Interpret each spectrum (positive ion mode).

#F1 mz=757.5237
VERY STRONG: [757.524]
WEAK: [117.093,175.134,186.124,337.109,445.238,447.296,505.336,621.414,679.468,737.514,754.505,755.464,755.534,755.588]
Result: Best ion formula, uncertain: C42H75N2NaO6P+. Another ion of the same compound would help confirm this. Retention time: 9.4 min.

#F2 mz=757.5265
VERY STRONG: [757.525 [precursor]]
WEAK: [157.125,175.137,186.129 [C13H16N+],244.165 [C14H23NNaO+],313.201,365.139,371.245,389.254,445.239,447.297,505.335,563.376,621.418,622.424,679.465,737.507,754.507,755.459]
Result: Best ion formula, uncertain: C42H75N2NaO6P+. Another ion of the same compound would help confirm this. Estimated probability 0.87. Retention time: 9.4 min.

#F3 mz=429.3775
VERY STRONG: [429.378 [precursor]]
MEDIUM: [95.087 [C7H11+],109.103 [C8H13+],135.119 [C10H15+],145.102 [C11H13+],147.119 [C11H15+],157.105,159.119,175.114 [C12H15O+],393.355 [C29H45+],411.367 [C29H47O+],412.370]
WEAK: [81.071 [C6H9+],107.087 [C8H11+],123.117 [C9H15+],125.062 [C7H9O2+],131.086 [C10H11+],133.103 [C10H13+],149.098,149.133 [C11H17+],161.097 [C11H13O+],163.114 [C11H15O+],173.135,177.130,201.131,229.160 [C16H21O+],253.199,394.358]
Result: Tentatively CCC(CCC(C)C1CCC2C3C(=O)C=C4CC(O)CCC4(C)C3CCC12C)C(C)C or a related isomer (C29H48O2, [M+H]+). Estimated probability 0.51. Retention time: 9.4 min.
Chance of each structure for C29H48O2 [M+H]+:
  CCC(CCC(C)C1CCC2C3C(=O)C=C4CC(O)CCC4(C)C3CCC12C)C(C)C: 35%
  CCC(CCC(C)C1CCC2C3C(C=O)=C4CC(O)CCC4(C)C3CCC12C)C(C)C: 7%
  Stigmastane-3,6-dione, CCC(CCC(C)C1CCC2C3CC(=O)C4CC(=O)CCC4(C)C3CCC12C)C(C)C: 5%
  other: 53%

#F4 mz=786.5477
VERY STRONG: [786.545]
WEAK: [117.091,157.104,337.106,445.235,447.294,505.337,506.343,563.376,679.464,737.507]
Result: Best ion formula, uncertain: C44H78NNaO7P+. Another ion of the same compound would help confirm this. Retention time: 9.5 min.

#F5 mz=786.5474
VERY STRONG: [786.545 [precursor]]
WEAK: [117.091 [C6H13O2+],157.106,186.127,215.150,244.169,313.207,331.212,337.112,389.255,447.298 [C25H45NaO3P+],505.332,563.387,564.378,621.420,679.471,737.504,783.599]
Result: A weak lead: PC O-36:6, C44H78NO7P, [M+Na]+. Another ion of the same compound would help confirm this. Estimated probability 0.64. Retention time: 9.6 min.

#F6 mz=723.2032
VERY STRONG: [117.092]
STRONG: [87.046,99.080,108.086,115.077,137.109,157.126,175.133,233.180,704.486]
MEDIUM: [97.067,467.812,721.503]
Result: Fragments with one fitting formula: 137.109 C8H13N2+, 115.077 C6H11O2+, 97.067 C6H9O+. Formula: undetermined. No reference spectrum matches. Retention time: 9.6 min.

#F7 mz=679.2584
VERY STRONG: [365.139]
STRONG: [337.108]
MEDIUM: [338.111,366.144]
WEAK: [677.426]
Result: Candidate ion formulas, none certain: C33H43O15+, score 0.36. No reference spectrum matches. Retention time: 9.9 min.

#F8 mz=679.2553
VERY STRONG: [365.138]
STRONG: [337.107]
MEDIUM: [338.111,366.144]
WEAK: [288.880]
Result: Candidate ion formulas, none certain: C40H39O10+, score 0.27. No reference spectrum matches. Retention time: 10.5 min.

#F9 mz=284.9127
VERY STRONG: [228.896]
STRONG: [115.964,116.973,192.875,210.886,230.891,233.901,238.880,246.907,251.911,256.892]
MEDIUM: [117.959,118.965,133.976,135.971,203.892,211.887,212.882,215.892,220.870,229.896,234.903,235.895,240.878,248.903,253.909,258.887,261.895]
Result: Reads as inorganic or metal-containing ion. Estimated probability 0.80. Retention time: 10.5 min.

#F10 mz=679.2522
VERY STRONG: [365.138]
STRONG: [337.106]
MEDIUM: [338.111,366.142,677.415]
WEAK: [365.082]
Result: Candidate ion formulas, none certain: C40H39O10+, score 0.22; C38H40NaO10+, score 0.12; C29H43O18+, score 0.08. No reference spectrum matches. Retention time: 10.6 min.

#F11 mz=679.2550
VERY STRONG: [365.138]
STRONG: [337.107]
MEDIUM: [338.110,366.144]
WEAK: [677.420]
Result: Candidate ion formulas, none certain: C40H39O10+, score 0.10. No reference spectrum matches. Retention time: 10.7 min.

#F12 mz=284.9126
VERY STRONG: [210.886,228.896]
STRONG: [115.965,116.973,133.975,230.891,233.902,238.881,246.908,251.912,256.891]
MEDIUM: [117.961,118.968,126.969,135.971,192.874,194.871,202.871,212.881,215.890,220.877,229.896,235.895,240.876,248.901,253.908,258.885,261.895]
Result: Reads as inorganic or metal-containing ion. Estimated probability 0.80. Retention time: 11.1 min.

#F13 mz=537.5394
VERY STRONG: [282.281 [C18H36NO+]]
STRONG: [299.307 [C18H39N2O+]]
MEDIUM: [281.295 [C18H37N2+],283.286,300.310,318.798,336.805,354.817,363.793,381.803,408.792,426.801,453.783,471.795,489.809,535.326]
WEAK: [444.808,537.535 [precursor]]
Result: Tentatively N-[2-(hexadecanoylamino)ethyl]hexadecanamide, CCCCCCCCCCCCCCCC(=O)NCCNC(=O)CCCCCCCCCCCCCCC or a related isomer (C34H68N2O2, [M+H]+). Estimated probability 0.65. Retention time: 11.3 min.
Chance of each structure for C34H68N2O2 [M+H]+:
  N-[2-(hexadecanoylamino)ethyl]hexadecanamide, CCCCCCCCCCCCCCCC(=O)NCCNC(=O)CCCCCCCCCCCCCCC: 65%
  other: 35%

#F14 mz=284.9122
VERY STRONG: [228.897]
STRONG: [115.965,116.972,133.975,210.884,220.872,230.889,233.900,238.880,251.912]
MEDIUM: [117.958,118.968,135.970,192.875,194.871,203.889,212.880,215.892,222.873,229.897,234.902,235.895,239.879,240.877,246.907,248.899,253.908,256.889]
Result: Reads as inorganic or metal-containing ion. Estimated probability 0.80. Retention time: 11.6 min.

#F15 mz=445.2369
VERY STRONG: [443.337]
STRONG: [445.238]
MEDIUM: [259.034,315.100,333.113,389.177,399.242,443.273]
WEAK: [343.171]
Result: Best ion formula, uncertain: C20H39NaO7P+. This scan alone may not settle the call. Some main peaks are unassigned, so the spectrum may be mixed. Retention time: 11.6 min.

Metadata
Organism or sample type: Homo sapiens
Instrument: maXis
Preparation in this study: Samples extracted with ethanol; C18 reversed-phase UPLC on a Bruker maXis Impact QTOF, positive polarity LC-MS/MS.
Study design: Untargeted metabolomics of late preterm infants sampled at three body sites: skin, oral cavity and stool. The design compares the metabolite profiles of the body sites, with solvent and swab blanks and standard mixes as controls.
This injection: clinical group: healthy late preterm infant; material: skin swab; method: C18 RP-UPLC maXis Impact positive mode
Keywords: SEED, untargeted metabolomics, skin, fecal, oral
